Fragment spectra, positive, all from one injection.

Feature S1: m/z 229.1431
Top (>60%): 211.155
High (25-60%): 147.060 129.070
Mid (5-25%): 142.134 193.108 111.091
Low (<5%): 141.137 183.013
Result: Composition C12H21O4+; not identified further. A better scan would help confirm this. Some main peaks are unassigned, so the spectrum may be mixed. Observed at 4.2 min.

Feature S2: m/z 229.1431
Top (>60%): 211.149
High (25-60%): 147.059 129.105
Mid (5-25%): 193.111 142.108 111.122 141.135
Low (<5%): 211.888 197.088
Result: Tentative composition C12H21O4+. A better scan would help confirm this. Some main peaks are unassigned, so the spectrum may be mixed. Observed at 4.2 min.

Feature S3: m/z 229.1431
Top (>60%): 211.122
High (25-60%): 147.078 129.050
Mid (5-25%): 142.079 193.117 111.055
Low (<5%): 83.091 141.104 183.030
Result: Tentative composition C12H21O4+. A better scan would help confirm this. Some main peaks are unassigned, so the spectrum may be mixed. Observed at 4.1 min.

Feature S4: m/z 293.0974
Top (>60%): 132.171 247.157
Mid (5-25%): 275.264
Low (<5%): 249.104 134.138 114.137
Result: Tentative composition C10H17N2O8+. This ion alone may not settle the call. Some main peaks are unassigned, so the spectrum may be mixed. Observed at 4.1 min.

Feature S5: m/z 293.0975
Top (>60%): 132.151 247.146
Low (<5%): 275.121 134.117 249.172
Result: Tentative composition C10H17N2O8+. This ion alone may not settle the call. Some main peaks are unassigned, so the spectrum may be mixed. Observed at 4.0 min.

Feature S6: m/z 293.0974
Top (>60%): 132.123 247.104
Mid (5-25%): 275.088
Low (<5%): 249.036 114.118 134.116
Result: Tentative composition C10H17N2O8+. This ion alone may not settle the call. Some main peaks are unassigned, so the spectrum may be mixed. Observed at 4.2 min.

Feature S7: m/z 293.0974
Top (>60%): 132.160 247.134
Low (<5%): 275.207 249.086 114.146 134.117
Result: Tentative composition C10H17N2O8+. This ion alone may not settle the call. Some main peaks are unassigned, so the spectrum may be mixed. Observed at 4.1 min.

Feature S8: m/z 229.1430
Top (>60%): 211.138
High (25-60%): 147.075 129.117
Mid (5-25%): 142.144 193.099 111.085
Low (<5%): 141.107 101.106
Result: Tentative composition C12H21O4+. A better scan would help confirm this. Some main peaks are unassigned, so the spectrum may be mixed. Observed at 4.2 min.

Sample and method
Source: Homo sapiens
Mass spectrometer: LTQ Orbitrap Velos (Thermo Scientific)
This injection: material: maternal plasma
Project: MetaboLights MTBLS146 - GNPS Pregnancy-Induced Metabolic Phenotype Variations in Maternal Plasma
